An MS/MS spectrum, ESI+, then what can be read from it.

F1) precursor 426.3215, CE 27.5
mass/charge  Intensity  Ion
57.0708  100  C4H9+
87.0447  21  C4H7O2+
89.0602  11
121.0651  13  C8H9O+
147.0807  15  C10H11O+
165.0913  10  C10H13O2+
211.1329  18  C12H19O3+
233.1901  18  C16H25O+
277.2163  45  C18H29O2+
303.2316  9
Call: Tentative composition C24H44NO5+.

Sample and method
Species named by the depositors: Ardisia japonica
Instrument: Q Exactive
Dataset: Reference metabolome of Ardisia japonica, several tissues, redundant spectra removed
